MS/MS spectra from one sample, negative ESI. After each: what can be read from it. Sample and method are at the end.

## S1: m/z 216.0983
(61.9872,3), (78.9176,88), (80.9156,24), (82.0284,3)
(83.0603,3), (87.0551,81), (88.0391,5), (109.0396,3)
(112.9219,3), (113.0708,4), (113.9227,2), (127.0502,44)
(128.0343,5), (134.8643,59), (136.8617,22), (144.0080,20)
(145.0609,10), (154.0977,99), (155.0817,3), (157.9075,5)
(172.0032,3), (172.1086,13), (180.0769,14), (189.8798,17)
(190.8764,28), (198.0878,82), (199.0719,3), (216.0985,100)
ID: Losses from the precursor: H2O to 198.0878, 2 H2O to 180.0769, CO2 to 172.1086, C5H7NO3 to 87.0551. No formula scored well. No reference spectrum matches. Elutes at 10.0 min. CE 35.

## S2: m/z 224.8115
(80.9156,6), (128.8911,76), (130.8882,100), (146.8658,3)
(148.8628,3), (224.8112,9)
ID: Likely inorganic or metal-containing ion. (p = 0.80). Elutes at 10.0 min. CE 35.

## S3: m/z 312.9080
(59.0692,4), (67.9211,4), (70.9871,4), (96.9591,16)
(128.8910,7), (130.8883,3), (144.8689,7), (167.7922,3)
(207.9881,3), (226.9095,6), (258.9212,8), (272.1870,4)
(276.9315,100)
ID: Likely inorganic or metal-containing ion. (p = 0.80). Elutes at 11.3 min. CE 35.

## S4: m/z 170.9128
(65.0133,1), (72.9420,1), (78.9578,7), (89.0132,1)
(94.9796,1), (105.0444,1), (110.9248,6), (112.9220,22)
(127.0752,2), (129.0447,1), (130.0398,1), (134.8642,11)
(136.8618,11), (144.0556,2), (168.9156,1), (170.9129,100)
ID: Likely inorganic or metal-containing ion. (p = 0.80) The spectrum may be mixed. Elutes at 11.3 min. CE 35.

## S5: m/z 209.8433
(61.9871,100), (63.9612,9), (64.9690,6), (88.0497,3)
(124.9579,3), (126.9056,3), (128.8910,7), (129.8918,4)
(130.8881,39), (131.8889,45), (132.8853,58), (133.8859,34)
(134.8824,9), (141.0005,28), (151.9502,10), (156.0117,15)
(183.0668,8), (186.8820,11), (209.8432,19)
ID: Likely inorganic or metal-containing ion. (p = 0.80). Elutes at 11.4 min. CE 35.

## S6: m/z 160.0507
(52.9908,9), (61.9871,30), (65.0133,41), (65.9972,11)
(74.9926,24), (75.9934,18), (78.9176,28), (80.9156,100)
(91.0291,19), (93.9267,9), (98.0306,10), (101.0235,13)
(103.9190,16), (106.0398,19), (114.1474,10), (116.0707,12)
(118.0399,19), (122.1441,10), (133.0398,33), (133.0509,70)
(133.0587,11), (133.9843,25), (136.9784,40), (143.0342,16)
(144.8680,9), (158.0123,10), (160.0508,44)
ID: Losses from the precursor: HCN to 133.0398, C2H2O to 118.0399. No formula scored well. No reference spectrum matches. Elutes at 11.7 min. CE 35.

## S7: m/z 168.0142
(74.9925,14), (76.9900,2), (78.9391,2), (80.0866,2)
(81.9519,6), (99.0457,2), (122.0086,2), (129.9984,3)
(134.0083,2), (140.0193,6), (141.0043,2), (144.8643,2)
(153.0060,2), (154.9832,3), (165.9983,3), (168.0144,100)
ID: Losses from the precursor: HCN to 141.0043, CO to 140.0193, CH2O2 to 122.0086. No formula scored well. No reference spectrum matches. Elutes at 11.8 min. CE 35.

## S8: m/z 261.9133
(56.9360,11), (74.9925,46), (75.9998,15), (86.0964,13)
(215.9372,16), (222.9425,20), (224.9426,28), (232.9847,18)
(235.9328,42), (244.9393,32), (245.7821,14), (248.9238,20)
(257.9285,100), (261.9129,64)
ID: Likely inorganic or metal-containing ion. (p = 0.80). Elutes at 12.0 min. CE 35.

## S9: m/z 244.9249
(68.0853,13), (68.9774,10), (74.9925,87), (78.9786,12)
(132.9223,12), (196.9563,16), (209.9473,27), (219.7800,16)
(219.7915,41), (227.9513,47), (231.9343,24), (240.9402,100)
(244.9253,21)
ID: Likely inorganic or metal-containing ion. (p = 0.80). Elutes at 12.0 min. CE 35.

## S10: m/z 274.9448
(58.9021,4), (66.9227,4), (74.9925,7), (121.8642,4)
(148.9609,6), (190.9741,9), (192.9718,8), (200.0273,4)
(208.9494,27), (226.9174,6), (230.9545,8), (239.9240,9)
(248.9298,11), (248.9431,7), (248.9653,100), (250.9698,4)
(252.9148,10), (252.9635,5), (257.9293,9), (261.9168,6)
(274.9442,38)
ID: Likely inorganic or metal-containing ion. (p = 0.80). Elutes at 12.3 min. CE 35.

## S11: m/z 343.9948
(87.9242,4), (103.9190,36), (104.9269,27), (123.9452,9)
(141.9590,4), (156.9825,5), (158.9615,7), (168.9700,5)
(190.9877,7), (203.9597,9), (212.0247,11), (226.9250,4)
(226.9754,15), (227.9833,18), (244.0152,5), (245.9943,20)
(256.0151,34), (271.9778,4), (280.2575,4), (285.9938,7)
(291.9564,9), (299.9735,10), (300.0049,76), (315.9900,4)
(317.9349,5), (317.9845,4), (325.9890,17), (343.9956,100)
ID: Likely inorganic or metal-containing ion. A better scan would help confirm this. (p = 0.78). Elutes at 12.5 min. CE 35.

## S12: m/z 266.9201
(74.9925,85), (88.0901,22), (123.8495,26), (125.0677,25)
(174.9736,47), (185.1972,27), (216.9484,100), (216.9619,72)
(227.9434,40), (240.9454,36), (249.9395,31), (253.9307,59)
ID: Likely inorganic or metal-containing ion. (p = 0.65). Elutes at 12.7 min. CE 35.

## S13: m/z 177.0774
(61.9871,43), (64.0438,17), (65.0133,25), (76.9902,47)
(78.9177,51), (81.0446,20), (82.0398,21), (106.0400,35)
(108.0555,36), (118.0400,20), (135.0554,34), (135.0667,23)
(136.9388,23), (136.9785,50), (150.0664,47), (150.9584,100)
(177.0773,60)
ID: Losses from the precursor: HCN to 150.0664, C2H2O to 135.0667. Fragments with one fitting formula: 135.0667 C5H11O4-. No formula scored well. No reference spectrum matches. Elutes at 13.4 min. CE 35.

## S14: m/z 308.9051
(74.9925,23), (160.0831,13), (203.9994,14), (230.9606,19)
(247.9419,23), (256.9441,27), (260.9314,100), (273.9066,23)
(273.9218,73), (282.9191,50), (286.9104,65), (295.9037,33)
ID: Likely inorganic or metal-containing ion. (p = 0.65). Elutes at 13.9 min. CE 35.

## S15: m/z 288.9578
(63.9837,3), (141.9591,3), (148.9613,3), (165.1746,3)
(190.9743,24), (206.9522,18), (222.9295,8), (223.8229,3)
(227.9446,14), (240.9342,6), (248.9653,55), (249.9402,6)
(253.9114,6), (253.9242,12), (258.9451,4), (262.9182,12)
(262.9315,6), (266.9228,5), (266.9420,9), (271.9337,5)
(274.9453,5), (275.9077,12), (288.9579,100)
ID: Likely inorganic or metal-containing ion. (p = 0.80). Elutes at 14.3 min. CE 35.

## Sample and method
Mass spectrometer: Q Exactive
Study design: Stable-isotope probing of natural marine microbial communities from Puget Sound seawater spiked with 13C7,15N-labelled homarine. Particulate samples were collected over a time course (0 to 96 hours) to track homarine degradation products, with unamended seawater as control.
Time: 6 hours
Treatment: 13C7,15N-labelled homarine
Method: HILIC negative mode DDA
Latitude and longitude as deposited: 48.15 N, 123.01 W
Setting: Puget Sound seawater, 8 m depth, summer
Dose: 90 nM
Material: marine particulate matter on filter
Dataset: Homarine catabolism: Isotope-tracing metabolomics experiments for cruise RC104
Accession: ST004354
